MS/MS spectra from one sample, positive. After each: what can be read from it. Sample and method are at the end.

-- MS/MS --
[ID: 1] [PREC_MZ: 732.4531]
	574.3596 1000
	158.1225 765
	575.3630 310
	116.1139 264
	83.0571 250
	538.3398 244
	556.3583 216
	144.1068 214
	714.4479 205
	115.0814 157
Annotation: Best ion formula, uncertain: C37H66NO13+. RT 3.6 min.

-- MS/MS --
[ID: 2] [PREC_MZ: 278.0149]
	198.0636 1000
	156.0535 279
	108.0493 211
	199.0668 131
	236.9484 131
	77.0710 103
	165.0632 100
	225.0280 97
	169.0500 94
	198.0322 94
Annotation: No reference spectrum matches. No confident formula. RT 1.2 min.

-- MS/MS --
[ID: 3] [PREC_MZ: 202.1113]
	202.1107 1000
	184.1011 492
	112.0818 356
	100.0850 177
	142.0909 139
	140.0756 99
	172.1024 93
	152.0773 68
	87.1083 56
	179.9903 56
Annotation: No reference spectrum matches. No confident formula. Mass differences fit H2O to 184.1011, C2H4O2 to 142.0909. RT 0.5 min.

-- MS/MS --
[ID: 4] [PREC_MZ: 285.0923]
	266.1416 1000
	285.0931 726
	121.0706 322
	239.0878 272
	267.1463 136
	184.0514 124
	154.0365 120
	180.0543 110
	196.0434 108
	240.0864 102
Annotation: Best ion formula, uncertain: C12H17N2O4S+. This scan alone may not settle the call. RT 0.6 min.

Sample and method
Organism or sample type: Homo sapiens
MS platform: impact
Preparation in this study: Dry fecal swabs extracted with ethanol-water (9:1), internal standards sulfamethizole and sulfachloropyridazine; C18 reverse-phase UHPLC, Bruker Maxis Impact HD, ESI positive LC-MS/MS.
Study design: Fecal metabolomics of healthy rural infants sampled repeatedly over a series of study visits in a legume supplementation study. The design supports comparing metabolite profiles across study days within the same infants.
Time: day 12
Extract: ethanol-water (9:1)
Method: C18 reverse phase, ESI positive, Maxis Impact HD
Clinical group: healthy
Material: feces
Dataset: Malawi Legume Study
Keywords: Stool, metabolomics
Accession: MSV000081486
